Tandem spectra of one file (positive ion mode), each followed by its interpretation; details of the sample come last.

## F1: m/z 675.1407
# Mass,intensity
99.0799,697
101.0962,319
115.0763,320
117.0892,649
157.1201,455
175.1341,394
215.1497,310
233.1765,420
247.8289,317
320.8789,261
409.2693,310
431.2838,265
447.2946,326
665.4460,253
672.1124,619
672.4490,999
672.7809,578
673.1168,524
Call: Fragments with one fitting formula: 101.0962 C6H13O+. Formula: undetermined. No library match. Elutes at 9.4 min.

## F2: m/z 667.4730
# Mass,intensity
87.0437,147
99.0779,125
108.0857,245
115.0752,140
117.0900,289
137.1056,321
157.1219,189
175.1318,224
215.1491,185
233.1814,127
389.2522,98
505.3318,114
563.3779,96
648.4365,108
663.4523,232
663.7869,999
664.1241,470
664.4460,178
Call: Fragments with one fitting formula: 157.1219 C9H17O2+, 115.0752 C6H11O2+, 87.0437 C4H7O2+. Formula: undetermined. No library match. Elutes at 9.4 min.

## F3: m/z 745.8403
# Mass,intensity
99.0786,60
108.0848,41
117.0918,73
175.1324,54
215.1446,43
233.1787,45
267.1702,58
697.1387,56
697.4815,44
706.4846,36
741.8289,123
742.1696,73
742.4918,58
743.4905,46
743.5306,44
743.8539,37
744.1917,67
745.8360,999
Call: Formula: undetermined. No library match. Elutes at 9.4 min.

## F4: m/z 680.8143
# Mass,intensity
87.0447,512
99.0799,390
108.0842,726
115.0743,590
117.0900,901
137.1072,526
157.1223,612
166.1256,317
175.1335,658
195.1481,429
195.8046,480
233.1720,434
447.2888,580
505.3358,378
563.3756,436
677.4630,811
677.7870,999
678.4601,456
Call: Fragments with one fitting formula: 157.1223 C9H17O2+, 137.1072 C8H13N2+. Formula: undetermined. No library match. Elutes at 9.4 min.

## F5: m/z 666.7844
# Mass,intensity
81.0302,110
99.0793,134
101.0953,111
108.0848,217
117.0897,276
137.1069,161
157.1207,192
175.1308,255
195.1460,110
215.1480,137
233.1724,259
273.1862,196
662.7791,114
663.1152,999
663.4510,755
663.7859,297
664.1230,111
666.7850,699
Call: Fragments with one fitting formula: 137.1069 C8H13N2+. Formula: undetermined. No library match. Elutes at 9.5 min.

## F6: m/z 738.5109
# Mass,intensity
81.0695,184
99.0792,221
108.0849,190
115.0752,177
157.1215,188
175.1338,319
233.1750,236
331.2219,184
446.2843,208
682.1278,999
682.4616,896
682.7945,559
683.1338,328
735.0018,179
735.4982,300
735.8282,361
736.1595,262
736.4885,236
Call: Fragments with one fitting formula: 115.0752 C6H11O2+, 81.0695 C6H9+. Formula: undetermined. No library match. Elutes at 9.5 min.

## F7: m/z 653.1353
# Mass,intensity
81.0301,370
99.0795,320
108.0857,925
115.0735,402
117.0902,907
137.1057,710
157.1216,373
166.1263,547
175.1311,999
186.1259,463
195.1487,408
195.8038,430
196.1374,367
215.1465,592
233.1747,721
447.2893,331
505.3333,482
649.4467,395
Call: Formula: undetermined. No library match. Elutes at 9.5 min.

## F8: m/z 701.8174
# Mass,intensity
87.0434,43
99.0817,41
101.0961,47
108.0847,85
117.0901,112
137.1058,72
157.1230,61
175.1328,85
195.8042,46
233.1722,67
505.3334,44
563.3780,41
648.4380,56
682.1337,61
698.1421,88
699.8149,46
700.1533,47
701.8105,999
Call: Fragments with one fitting formula: 101.0961 C6H13O+, 87.0434 C4H7O2+. Formula: undetermined. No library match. Elutes at 9.6 min.

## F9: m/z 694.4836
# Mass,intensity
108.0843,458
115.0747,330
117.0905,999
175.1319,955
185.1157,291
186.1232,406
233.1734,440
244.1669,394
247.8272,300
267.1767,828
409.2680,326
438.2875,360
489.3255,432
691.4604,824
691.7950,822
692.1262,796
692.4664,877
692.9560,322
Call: Formula: undetermined. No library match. Elutes at 9.6 min.

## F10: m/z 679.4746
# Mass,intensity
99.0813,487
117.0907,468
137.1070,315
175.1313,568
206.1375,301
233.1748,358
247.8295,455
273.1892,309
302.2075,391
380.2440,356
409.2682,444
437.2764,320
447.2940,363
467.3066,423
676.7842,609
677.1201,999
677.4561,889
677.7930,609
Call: Fragments with one fitting formula: 137.1070 C8H13N2+, 117.0907 C6H13O2+. Formula: undetermined. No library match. Elutes at 9.7 min.

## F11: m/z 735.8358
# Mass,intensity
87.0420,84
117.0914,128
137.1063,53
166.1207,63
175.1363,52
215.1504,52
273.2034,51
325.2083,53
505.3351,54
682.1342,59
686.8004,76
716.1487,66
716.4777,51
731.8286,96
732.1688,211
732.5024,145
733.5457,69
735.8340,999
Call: Fragments with one fitting formula: 137.1063 C8H13N2+, 117.0914 C6H13O2+. Formula: undetermined. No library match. Elutes at 9.7 min.

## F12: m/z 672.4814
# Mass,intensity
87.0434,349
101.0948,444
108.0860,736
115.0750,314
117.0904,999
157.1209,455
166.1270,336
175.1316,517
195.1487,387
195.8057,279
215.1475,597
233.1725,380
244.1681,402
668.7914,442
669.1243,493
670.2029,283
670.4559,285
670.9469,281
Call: Fragments with one fitting formula: 115.0750 C6H11O2+, 87.0434 C4H7O2+. Formula: undetermined. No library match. Elutes at 9.7 min.

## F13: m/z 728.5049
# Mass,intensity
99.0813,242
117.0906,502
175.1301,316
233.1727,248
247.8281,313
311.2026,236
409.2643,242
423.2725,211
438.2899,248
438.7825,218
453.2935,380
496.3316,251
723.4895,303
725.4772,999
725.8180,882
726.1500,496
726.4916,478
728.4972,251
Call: Fragments with one fitting formula: 117.0906 C6H13O2+. Formula: undetermined. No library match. Elutes at 9.7 min.

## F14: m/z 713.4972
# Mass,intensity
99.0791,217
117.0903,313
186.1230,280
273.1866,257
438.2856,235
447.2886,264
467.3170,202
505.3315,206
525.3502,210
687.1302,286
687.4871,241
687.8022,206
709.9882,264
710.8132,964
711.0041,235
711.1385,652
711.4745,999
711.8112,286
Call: Formula: undetermined. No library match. Elutes at 9.8 min.

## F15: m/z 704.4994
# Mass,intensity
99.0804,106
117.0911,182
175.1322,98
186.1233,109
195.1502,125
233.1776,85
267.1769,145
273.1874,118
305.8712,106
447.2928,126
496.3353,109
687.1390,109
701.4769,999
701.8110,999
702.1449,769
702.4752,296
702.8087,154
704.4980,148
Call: Fragments with one fitting formula: 117.0911 C6H13O2+, 99.0804 C6H11O+. Formula: undetermined. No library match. Elutes at 9.9 min.

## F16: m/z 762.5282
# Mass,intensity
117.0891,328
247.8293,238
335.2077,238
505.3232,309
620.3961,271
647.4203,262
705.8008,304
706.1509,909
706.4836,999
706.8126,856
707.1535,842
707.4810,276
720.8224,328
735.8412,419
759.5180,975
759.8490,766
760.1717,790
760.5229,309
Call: Best ion formula, uncertain: C40H77NO10P+. A better scan would help confirm this. Some main peaks are unassigned, so the spectrum may be mixed. Elutes at 9.9 min.

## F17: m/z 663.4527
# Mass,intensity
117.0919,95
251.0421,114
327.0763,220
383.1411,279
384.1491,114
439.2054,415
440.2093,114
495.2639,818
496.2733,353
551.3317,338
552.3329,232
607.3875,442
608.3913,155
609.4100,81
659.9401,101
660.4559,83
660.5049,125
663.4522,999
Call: Likely Tris(2,4-di-tert-butylphenyl)phosphate, CC(C)(C)c1ccc(OP(=O)(Oc2ccc(C(C)(C)C)cc2C(C)(C)C)Oc2ccc(C(C)(C)C)cc2C(C)(C)C)c(C(C)(C)C)c1 (C42H63O4P, [M+H]+). Likely class: Organic phosphoric acids and derivatives. Elutes at 10.0 min.
Annotated peaks: m/z 327.0763 C18H16O4P+ | m/z 383.1411 C22H24O4P+ | m/z 384.1491 C22H25O4P+• | m/z 495.2639 C30H40O4P+ (loss of C12H24) | m/z 496.2733 C30H41O4P+• | m/z 552.3329 C34H49O4P+• | m/z 607.3875 C38H56O4P+ (loss of C4H8) | m/z 663.4522 C42H64O4P+ (precursor)
Ranked candidates for C42H63O4P [M+H]+: Tris(2,4-di-tert-butylphenyl)phosphate, CC(C)(C)c1ccc(OP(=O)(Oc2ccc(C(C)(C)C)cc2C(C)(C)C)Oc2ccc(C(C)(C)C)cc2C(C)(C)C)c(C(C)(C)C)c1: 0.80 | something else: 0.20

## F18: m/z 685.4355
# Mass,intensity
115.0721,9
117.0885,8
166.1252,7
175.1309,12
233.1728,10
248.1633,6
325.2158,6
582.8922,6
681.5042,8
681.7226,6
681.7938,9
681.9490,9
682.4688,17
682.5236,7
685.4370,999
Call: Ion formula C42H63NaO4P+; adduct and structure open. Another ion of the same compound would help confirm this. Elutes at 10.0 min.

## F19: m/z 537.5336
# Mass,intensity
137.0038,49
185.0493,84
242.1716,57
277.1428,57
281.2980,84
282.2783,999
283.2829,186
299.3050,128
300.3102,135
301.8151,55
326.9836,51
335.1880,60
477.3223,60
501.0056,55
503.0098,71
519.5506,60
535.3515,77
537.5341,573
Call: Likely formula C34H68N2O2 ([M+H]+, ion C34H69N2O2+). A better scan would help confirm this. Elutes at 10.3 min.
Annotated peaks: m/z 282.2783 C18H36NO+ | m/z 299.3050 C18H39N2O+ | m/z 537.5341 C34H69N2O2+ (precursor)
Ranked candidates for C34H68N2O2 [M+H]+: N-[2-(hexadecanoylamino)ethyl]hexadecanamide, CCCCCCCCCCCCCCCC(=O)NCCNC(=O)CCCCCCCCCCCCCCC: 0.32 | 2-hexyl-N-[2-(2-hexyldecanoylamino)ethyl]decanamide, CCCCCCCCC(CCCCCC)C(=O)NCCNC(=O)C(CCCCCC)CCCCCCCC: 0.04 | something else: 0.64

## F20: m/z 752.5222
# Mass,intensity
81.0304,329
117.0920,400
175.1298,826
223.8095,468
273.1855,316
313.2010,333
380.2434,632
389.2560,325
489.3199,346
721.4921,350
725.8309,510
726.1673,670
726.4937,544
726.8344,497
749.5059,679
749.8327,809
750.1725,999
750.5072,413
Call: Best ion formula, uncertain: C42H75NO8P+. Elutes at 10.4 min.
